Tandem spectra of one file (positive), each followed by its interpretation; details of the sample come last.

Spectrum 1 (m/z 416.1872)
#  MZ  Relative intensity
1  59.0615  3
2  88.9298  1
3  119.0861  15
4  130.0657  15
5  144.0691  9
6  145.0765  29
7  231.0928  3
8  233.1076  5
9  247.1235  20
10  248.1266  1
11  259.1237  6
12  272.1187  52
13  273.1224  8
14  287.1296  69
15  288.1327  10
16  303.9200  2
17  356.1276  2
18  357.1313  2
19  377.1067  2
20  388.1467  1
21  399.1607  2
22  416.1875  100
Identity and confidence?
Fragments with one fitting formula: 145.0765 C9H9N2+, 130.0657 C9H8N+, 119.0861 C9H11+. RT 10.0 min.

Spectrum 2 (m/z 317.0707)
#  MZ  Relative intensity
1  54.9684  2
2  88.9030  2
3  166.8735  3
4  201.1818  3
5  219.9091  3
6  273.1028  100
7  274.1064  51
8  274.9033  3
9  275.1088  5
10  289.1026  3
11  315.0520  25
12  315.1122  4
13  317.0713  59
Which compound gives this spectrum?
The ion is C18H15NaO2P+. Another ion of the same compound would help confirm this. Much of the strong signal is not assigned to this ion. RT 9.6 min.

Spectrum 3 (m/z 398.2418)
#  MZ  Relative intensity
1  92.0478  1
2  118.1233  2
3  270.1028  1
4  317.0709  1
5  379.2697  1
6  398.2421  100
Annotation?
[M+Na]+ of C21H33N3O3; best candidate, uncertain: CC(C)(C)C(=O)Nc1cc(NC(=O)C(C)(C)C)cc(NC(=O)C(C)(C)C)c1. Another ion of the same compound would help confirm this. Estimated probability 0.67. RT 9.6 min.
Assigned peaks: 92.0478 C4H7NNa+ | 118.1233 C6H16NO+ | 398.2421 C21H33N3NaO3+ precursor

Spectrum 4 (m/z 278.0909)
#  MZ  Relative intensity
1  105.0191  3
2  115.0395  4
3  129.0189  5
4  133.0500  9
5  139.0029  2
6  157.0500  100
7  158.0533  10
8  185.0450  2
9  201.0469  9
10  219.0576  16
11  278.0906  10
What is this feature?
Ranked ion formulas (unconfirmed): C9H17N3O5P+, score 0.49. RT 9.5 min.

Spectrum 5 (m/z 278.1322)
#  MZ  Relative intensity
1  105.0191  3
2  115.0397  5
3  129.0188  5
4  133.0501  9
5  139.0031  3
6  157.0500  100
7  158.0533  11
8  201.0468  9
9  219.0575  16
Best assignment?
Likely Triethyl citrate, CCOC(=O)CC(O)(CC(=O)OCC)C(=O)OCC (C12H20O7, [M+H]+). Likely class: Carboxylic acids and derivatives. The selected precursor is its M+1 isotope peak. Estimated probability 0.85. RT 9.6 min.

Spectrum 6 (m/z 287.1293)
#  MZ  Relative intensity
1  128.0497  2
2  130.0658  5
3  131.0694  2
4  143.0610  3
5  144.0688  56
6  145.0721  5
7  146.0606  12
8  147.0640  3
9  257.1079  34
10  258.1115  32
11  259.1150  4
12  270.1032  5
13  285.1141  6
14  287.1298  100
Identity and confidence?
Possibly a dimer of the ion at 144.0688. Fragments with one fitting formula: 130.0658 C9H8N+. RT 9.7 min.

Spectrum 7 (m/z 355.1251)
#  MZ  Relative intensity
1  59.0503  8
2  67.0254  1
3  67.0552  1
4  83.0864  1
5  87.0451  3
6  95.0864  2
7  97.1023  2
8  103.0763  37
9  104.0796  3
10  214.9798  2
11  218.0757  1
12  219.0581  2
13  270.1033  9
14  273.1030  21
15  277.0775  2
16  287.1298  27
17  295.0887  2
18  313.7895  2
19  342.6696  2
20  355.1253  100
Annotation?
Fragments with one fitting formula: 103.0763 C5H11O2+, 95.0864 C7H11+. RT 10.2 min.

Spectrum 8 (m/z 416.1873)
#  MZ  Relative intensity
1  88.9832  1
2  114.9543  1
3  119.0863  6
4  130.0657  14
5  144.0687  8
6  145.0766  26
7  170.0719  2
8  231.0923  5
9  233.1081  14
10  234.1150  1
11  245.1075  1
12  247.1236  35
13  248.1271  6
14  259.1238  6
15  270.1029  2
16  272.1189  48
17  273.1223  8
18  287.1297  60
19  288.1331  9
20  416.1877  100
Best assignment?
Fragments with one fitting formula: 145.0766 C9H9N2+, 130.0657 C9H8N+, 119.0863 C9H11+. RT 9.7 min.

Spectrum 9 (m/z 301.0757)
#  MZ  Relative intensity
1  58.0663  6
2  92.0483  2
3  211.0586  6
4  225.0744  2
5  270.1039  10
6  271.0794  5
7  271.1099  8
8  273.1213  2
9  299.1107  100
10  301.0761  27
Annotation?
Ion formula probably C18H15NaOP+. Another ion of the same compound would help confirm this. Much of the strong signal is not assigned to this ion. RT 10.2 min.

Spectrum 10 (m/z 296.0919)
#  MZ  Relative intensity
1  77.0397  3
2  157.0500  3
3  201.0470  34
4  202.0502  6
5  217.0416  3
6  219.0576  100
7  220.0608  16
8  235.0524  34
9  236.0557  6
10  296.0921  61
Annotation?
[M+H]+ of C18H15O2P; best candidate, uncertain: O=P(Oc1ccccc1)(c1ccccc1)c1ccccc1. The selected precursor is its M+1 isotope peak. Estimated probability 0.61. RT 9.6 min.

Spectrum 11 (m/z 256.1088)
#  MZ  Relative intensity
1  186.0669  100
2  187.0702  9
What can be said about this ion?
Ion formula probably C14H14N3O2+. Estimated probability 0.70. RT 9.4 min.
Assigned peaks: 186.0669 C10H8N3O+

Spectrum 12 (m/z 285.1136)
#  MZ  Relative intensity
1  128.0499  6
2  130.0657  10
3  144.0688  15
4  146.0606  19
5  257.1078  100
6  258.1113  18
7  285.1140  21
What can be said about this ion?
Ion formula probably C18H13N4+. RT 9.7 min.

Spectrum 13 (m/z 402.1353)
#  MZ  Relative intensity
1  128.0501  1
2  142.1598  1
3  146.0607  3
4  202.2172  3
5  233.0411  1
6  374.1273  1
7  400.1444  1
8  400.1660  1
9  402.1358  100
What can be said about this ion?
Fragments with one fitting formula: 142.1598 C9H20N+, 128.0501 C9H6N+. RT 9.5 min.

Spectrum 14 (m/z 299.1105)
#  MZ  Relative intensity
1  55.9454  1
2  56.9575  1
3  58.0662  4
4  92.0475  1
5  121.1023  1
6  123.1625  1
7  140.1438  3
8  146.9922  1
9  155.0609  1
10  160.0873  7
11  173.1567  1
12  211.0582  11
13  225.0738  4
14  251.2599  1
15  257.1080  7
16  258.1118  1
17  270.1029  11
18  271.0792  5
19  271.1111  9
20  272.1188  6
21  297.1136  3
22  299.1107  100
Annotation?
The ion is C12H20NaO7+. RT 10.1 min.

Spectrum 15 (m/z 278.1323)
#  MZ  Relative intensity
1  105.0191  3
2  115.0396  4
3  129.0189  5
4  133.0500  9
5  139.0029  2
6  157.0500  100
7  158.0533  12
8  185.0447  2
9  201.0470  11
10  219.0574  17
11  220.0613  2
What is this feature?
Likely Triethyl citrate, CCOC(=O)CC(O)(CC(=O)OCC)C(=O)OCC (C12H20O7, [M+H]+). The selected precursor is its M+1 isotope peak. Estimated probability 0.86. RT 10.1 min.

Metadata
Sample origin: Homo sapiens
Instrument: Q Exactive
Run details: material: cultured cells
Project: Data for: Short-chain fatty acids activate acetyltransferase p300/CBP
